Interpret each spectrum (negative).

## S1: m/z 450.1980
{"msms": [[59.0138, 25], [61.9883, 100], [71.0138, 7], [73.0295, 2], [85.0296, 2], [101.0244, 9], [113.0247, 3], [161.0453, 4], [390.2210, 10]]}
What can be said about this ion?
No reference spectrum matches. No formula scored well. By mass alone: 101.0244 C4H5O3-, 71.0138 C3H3O2-, 59.0138 C2H3O2-. CE 27.5.

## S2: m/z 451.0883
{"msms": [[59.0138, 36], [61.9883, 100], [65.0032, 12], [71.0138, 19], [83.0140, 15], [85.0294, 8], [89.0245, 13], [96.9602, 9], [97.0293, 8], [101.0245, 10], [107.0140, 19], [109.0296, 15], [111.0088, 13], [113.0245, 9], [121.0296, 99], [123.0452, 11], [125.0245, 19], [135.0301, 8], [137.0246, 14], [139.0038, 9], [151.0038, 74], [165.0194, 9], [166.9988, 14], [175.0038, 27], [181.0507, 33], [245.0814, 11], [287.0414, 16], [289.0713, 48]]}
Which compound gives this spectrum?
Best ion formula, uncertain: C20H19O12-. CE 27.5.
Annotated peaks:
59.0138 C2H3O2-
65.0032 C4HO-
71.0138 C3H3O2-
83.0140 C4H3O2-
85.0294 C4H5O2-
89.0245 C3H5O3-
97.0293 C5H5O2-
101.0245 C4H5O3-
109.0296 C6H5O2-
111.0088 C5H3O3-
113.0245 C5H5O3-
121.0296 C7H5O2-
123.0452 C7H7O2-
125.0245 C6H5O3-
135.0301 C4H7O5-
137.0246 C7H5O3-
165.0194 C8H5O4-
181.0507 C9H9O4-
287.0414 C11H11O9- loss of C9H8O3

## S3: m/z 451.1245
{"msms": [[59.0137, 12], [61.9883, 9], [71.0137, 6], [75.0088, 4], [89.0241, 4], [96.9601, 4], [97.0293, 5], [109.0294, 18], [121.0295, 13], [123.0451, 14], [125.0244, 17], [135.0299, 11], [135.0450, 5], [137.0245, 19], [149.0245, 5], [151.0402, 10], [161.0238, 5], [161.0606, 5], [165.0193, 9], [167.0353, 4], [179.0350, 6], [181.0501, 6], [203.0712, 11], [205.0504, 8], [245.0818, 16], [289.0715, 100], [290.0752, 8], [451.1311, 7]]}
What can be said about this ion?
[M-H]- of C21H24O11; a weak lead is Catechin 7-O-glucopyranoside, OCC1OC(Oc2cc(O)c3c(c2)OC(c2ccc(O)c(O)c2)C(O)C3)C(O)C(O)C1O or something close to it. CE 27.5.
Annotated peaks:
59.0137 C2H3O2-
71.0137 C3H3O2-
75.0088 C2H3O3-
89.0241 C3H5O3-
97.0293 C5H5O2-
109.0294 C6H5O2-
121.0295 C7H5O2-
123.0451 C7H7O2-
125.0244 C6H5O3-
135.0299 C4H7O5-
135.0450 C8H7O2-
137.0245 C7H5O3-
149.0245 C8H5O3-
151.0402 C8H7O3-
161.0606 C10H9O2-
165.0193 C8H5O4-
167.0353 C8H7O4-
179.0350 C9H7O4-
203.0712 C12H11O3-
205.0504 C11H9O4-
245.0818 C14H13O4-
289.0715 C15H13O6- loss of C6H10O5
451.1311 C21H23O11- (precursor)
Candidates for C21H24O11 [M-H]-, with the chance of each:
0.38 Catechin 7-O-glucopyranoside, OCC1OC(Oc2cc(O)c3c(c2)OC(c2ccc(O)c(O)c2)C(O)C3)C(O)C(O)C1O
0.14 Catechin-5-O-glucoside, OCC1OC(Oc2cc(O)cc3c2CC(O)C(c2ccc(O)c(O)c2)O3)C(O)C(O)C1O
0.48 none of these

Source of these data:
Species named by the depositors: Euonymus alatus
Instrument: Q Exactive
Study: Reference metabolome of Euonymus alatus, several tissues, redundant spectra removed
